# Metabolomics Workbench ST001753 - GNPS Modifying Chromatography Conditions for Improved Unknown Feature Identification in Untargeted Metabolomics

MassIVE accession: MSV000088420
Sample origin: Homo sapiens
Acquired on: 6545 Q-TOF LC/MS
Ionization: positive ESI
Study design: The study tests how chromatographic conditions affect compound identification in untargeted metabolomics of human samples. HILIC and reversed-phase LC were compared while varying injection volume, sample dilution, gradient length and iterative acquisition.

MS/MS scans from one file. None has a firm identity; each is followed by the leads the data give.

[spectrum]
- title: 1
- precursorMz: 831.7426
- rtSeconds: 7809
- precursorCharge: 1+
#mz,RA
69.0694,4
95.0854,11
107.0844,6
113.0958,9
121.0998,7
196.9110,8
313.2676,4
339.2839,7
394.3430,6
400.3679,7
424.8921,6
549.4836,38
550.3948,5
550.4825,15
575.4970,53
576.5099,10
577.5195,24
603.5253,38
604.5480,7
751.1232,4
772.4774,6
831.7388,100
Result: Composition C53H99O6+; not identified further.

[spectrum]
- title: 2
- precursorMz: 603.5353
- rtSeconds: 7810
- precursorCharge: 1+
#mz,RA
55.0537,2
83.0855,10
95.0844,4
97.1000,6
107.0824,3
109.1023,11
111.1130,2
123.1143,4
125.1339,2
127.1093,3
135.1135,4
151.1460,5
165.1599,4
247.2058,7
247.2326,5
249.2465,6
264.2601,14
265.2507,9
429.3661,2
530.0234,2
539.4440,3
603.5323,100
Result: Ion formula probably C39H71O4+.

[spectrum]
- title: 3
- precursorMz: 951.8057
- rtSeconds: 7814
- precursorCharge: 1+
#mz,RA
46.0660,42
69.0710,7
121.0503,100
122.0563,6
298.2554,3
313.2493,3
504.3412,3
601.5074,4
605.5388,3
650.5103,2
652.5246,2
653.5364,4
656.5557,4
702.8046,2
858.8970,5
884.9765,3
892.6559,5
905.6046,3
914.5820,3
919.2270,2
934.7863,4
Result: By mass alone: 69.0710 C5H9+, 46.0660 C2H8N+.

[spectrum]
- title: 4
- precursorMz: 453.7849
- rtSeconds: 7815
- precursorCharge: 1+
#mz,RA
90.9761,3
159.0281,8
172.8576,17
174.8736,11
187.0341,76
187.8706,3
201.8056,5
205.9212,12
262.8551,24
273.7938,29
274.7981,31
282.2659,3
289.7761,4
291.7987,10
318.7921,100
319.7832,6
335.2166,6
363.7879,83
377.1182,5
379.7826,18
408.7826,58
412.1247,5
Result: Likely inorganic or metal-containing ion.

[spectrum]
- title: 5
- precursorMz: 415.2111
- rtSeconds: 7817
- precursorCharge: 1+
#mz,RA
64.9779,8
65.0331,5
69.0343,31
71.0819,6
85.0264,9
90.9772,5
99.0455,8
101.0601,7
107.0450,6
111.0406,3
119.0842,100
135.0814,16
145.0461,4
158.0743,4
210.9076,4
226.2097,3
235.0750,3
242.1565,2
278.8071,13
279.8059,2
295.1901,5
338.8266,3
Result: Ion C24H31O6+, likely [M+H]+ of C24H30O6; structure open.
Chance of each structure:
Dimethyldibenzylidene sorbitol, Cc1ccc(C2OC3COC(c4ccc(C)c(C)c4)OC3C(C(O)CO)O2)cc1C as [M+H]+ 0.13
CCc1ccc(C2OC3COC(c4ccc(CC)cc4)OC3C(C(O)CO)O2)cc1 as [M+H]+ 0.12
Schizandrin, COc1cc2c(c(OC)c1OC)-c1c(cc(OC)c(OC)c1OC)CC(C)(O)C(C)C2 as [M+H-H2O]+ 0.07
Cc1ccc(C2OC3COC(c4ccc(C)cc4C)OC3C(C(O)CO)O2)c(C)c1 as [M+H]+ 0.04
other 0.64
Peak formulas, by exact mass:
m/z 69.0343 C4H5O+
m/z 101.0601 C5H9O2+
m/z 119.0842 C9H11+
m/z 135.0814 C9H11O+
m/z 295.1901 C17H27O4+

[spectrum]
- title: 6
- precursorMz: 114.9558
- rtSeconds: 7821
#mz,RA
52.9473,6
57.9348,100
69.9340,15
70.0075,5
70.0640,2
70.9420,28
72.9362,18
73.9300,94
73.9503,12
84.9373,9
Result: Likely inorganic or metal-containing ion.

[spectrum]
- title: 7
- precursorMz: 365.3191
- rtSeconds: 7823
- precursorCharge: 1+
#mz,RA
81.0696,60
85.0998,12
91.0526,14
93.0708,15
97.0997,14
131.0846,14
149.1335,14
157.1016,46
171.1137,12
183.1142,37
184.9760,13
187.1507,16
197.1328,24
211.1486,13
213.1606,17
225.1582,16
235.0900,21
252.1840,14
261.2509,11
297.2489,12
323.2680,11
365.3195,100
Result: Ion C27H41+, likely [M+H-2H2O]+ of C27H44O2; structure open.

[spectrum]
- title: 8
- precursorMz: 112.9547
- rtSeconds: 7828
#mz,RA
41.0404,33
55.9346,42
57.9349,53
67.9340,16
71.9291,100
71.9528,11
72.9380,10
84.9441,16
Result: Likely inorganic or metal-containing ion.

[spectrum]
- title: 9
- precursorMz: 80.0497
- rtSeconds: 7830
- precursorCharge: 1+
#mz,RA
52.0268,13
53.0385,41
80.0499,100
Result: Composition C5H6N+; not identified further. This scan alone may not settle the call.
Peak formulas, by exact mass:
m/z 53.0385 C4H5+ (HCN lost)
m/z 80.0499 C5H6N+ precursor

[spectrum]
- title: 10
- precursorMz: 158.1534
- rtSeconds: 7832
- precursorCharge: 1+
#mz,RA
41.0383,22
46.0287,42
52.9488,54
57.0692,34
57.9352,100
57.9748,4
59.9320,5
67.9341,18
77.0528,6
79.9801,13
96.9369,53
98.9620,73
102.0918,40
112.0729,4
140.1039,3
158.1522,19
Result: Ion formula probably C9H20NO+. The call may need more than this one scan. Much of the strong signal is not assigned to this ion.

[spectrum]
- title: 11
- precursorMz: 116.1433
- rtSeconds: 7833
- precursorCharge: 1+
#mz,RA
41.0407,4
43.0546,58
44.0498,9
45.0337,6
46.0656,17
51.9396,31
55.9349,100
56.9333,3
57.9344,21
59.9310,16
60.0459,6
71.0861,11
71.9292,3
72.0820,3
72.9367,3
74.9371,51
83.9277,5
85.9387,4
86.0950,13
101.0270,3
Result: Ion C7H18N+, likely [M+H]+ of C7H17N; structure open. Much of the strong signal is not assigned to this ion.

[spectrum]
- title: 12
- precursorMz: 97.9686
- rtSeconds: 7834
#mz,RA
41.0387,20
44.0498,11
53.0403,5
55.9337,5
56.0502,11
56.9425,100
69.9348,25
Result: Likely inorganic or metal-containing ion.

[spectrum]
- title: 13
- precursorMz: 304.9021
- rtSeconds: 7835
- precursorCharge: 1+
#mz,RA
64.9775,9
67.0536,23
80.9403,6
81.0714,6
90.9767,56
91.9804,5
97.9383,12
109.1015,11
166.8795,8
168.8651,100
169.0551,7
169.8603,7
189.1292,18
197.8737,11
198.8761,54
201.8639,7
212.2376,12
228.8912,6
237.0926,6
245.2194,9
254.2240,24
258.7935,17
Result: Likely inorganic or metal-containing ion. This scan alone may not settle the call.

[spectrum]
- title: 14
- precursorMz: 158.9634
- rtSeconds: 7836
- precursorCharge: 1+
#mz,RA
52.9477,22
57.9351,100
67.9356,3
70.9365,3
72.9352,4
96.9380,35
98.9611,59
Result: Likely inorganic or metal-containing ion.

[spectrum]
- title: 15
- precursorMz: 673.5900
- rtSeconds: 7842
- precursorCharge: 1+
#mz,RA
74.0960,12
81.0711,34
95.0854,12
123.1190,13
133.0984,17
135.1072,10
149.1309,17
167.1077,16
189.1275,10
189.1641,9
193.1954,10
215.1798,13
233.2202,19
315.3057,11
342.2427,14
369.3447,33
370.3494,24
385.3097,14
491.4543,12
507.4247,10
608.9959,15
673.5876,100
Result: By mass alone: 167.1077 C10H15O2+, 95.0854 C7H11+, 74.0960 C4H12N+.

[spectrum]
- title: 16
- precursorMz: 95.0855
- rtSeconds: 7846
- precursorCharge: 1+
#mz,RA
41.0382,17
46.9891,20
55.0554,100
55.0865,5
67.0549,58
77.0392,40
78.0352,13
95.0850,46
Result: Ion formula probably C7H11+. The call may need more than this one scan.
Peak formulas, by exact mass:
m/z 41.0382 C3H5+ (C4H6 lost)
m/z 55.0554 C4H7+ (C3H4 lost)
m/z 67.0549 C5H7+ (C2H4 lost)
m/z 95.0850 C7H11+ precursor

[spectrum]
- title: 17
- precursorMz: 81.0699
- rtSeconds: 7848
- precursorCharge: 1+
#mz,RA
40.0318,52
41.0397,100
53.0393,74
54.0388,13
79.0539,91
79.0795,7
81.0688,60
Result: Ion formula probably C6H9+.
Peak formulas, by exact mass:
m/z 41.0397 C3H5+ (C3H4 lost)
m/z 53.0393 C4H5+ (C2H4 lost)
m/z 81.0688 C6H9+ precursor

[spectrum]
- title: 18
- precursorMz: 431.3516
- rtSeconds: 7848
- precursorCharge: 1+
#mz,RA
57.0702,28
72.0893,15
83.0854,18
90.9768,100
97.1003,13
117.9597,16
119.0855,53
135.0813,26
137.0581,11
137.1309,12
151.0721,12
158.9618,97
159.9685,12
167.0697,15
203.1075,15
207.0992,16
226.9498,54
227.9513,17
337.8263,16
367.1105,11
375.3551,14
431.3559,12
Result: Ion formula probably C28H47O3+. Much of the strong signal is not assigned to this ion.

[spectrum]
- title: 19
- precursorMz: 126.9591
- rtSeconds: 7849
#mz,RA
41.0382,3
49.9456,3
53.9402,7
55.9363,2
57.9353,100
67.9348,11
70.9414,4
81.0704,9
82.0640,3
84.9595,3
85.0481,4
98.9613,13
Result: Likely inorganic or metal-containing ion.

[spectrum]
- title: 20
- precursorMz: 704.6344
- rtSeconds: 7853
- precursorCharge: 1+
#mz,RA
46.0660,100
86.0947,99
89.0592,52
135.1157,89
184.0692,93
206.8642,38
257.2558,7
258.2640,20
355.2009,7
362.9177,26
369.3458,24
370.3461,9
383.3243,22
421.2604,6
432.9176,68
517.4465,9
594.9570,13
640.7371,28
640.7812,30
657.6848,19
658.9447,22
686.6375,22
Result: By mass alone: 89.0592 C4H9O2+, 46.0660 C2H8N+. Often a marker: 89.0592 (polyethylene glycol unit); isomers are possible.

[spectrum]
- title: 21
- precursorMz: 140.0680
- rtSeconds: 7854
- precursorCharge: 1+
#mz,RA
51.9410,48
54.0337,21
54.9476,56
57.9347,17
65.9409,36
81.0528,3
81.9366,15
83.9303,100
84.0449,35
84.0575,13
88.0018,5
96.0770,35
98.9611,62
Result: Likely inorganic or metal-containing ion. This scan alone may not settle the call.

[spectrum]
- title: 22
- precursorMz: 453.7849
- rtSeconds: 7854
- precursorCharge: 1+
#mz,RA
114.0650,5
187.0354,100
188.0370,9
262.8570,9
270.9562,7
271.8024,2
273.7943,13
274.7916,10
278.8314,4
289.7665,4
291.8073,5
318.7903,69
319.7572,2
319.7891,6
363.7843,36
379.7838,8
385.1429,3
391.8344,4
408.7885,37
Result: Likely inorganic or metal-containing ion.
